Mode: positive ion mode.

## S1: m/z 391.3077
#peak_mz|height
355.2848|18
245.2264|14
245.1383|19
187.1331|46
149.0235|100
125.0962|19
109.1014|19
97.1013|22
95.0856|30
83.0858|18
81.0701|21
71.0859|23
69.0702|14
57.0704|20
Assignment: Ion C21H43O6+, likely [M+H]+ of C21H42O6; structure open. This scan alone may not settle the call. (p = 0.72). Observed at 287 s.
Peak assignments: 355.2848 C21H39O4+; 245.2264 C18H29+; 187.1331 C10H19O3+; 109.1014 C8H13+; 97.1013 C7H13+; 95.0856 C7H11+; 83.0858 C6H11+; 81.0701 C6H9+; 71.0859 C5H11+; 69.0702 C5H9+; 57.0704 C4H9+

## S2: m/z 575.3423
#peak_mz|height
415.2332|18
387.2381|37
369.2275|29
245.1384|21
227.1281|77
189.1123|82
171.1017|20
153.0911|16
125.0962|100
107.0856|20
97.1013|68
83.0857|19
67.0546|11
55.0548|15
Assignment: Best ion formula, uncertain: C29H51O11+. Observed at 287 s.
Peak assignments: 415.2332 C21H35O8+; 387.2381 C20H35O7+; 369.2275 C20H33O6+; 245.1384 C12H21O5+; 227.1281 C12H19O4+; 189.1123 C9H17O4+; 171.1017 C9H15O3+; 153.0911 C9H13O2+; 107.0856 C8H11+; 97.1013 C7H13+; 83.0857 C6H11+; 67.0546 C5H7+; 55.0548 C4H7+

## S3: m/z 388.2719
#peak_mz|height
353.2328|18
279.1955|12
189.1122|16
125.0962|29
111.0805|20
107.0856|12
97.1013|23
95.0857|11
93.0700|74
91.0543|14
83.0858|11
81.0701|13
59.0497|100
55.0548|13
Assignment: Ion C20H38NO6+, likely [M+NH4]+ of C20H34O6; structure open. (p = 0.84). Observed at 286 s.
Peak assignments: 353.2328 C20H33O5+; 279.1955 C17H27O3+; 189.1122 C9H17O4+; 111.0805 C7H11O+; 107.0856 C8H11+; 97.1013 C7H13+; 95.0857 C7H11+; 93.0700 C7H9+; 91.0543 C7H7+; 83.0858 C6H11+; 81.0701 C6H9+; 59.0497 C3H7O+; 55.0548 C4H7+

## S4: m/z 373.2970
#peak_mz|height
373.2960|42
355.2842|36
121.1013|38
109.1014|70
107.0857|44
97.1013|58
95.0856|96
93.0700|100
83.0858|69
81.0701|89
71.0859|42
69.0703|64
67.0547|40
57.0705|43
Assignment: A weak lead: MG 18:1;O, C21H40O5, [M+H]+. (p = 0.56). Observed at 287 s.
Peak assignments: 373.2960 precursor; 355.2842 C21H39O4+; 109.1014 C8H13+; 107.0857 C8H11+; 97.1013 C7H13+; 95.0856 C7H11+; 93.0700 C7H9+; 83.0858 C6H11+; 81.0701 C6H9+; 71.0859 C5H11+; 69.0703 C5H9+; 67.0547 C5H7+; 57.0705 C4H9+

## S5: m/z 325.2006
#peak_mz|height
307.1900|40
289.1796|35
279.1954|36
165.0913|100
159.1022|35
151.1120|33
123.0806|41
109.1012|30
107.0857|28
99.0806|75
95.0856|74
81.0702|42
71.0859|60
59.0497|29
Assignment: The ion is C18H29O5+. This scan alone may not settle the call. (p = 0.91). Observed at 287 s.
Peak assignments: 307.1900 C18H27O4+; 289.1796 C18H25O3+; 279.1954 C17H27O3+; 165.0913 C10H13O2+; 159.1022 C8H15O3+; 151.1120 C10H15O+; 109.1012 C8H13+; 107.0857 C8H11+; 99.0806 C6H11O+; 95.0856 C7H11+; 81.0702 C6H9+; 71.0859 C5H11+; 59.0497 C3H7O+

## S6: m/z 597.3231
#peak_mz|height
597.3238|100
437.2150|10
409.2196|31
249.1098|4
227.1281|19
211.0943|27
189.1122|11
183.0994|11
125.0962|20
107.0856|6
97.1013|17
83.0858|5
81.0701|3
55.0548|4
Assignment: Best ion formula, uncertain: C29H50NaO11+. Observed at 287 s.
Peak assignments: 597.3238 precursor; 437.2150 C21H34NaO8+; 409.2196 C20H34NaO7+; 249.1098 C12H18NaO4+; 227.1281 C12H19O4+; 211.0943 C9H16NaO4+; 189.1122 C9H17O4+; 183.0994 C8H16NaO3+; 107.0856 C8H11+; 97.1013 C7H13+; 83.0858 C6H11+; 81.0701 C6H9+; 55.0548 C4H7+

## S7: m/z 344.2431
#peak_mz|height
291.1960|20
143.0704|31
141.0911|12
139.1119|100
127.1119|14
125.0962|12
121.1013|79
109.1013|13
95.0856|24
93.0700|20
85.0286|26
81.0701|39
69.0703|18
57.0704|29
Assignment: Ion C18H34NO5+, likely [M+NH4]+ of C18H30O5; structure open. (p = 0.81). Observed at 286 s.
Peak assignments: 291.1960 C18H27O3+; 143.0704 C7H11O3+; 141.0911 C8H13O2+; 139.1119 C9H15O+; 127.1119 C8H15O+; 109.1013 C8H13+; 95.0856 C7H11+; 93.0700 C7H9+; 85.0286 C4H5O2+; 81.0701 C6H9+; 69.0703 C5H9+; 57.0704 C4H9+

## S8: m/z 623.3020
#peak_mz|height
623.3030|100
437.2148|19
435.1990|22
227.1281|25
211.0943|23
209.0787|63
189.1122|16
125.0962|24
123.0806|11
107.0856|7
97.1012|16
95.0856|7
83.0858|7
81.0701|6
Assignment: Best ion formula, uncertain: C30H48NaO12+. (p = 0.58). Observed at 287 s.
Peak assignments: 623.3030 precursor; 437.2148 C21H34NaO8+; 435.1990 C21H32NaO8+; 227.1281 C12H19O4+; 211.0943 C9H16NaO4+; 209.0787 C9H14NaO4+; 189.1122 C9H17O4+; 107.0856 C8H11+; 97.1012 C7H13+; 95.0856 C7H11+; 83.0858 C6H11+; 81.0701 C6H9+

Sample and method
Sample origin: Homo sapiens
MS platform: Q Exactive
Sample metadata: extract: ethanol-water (9:1); material: vagina; method: C18 positive ESI, Q Exactive; clinical group: healthy
Study: Amerindians UrbanizationGradient
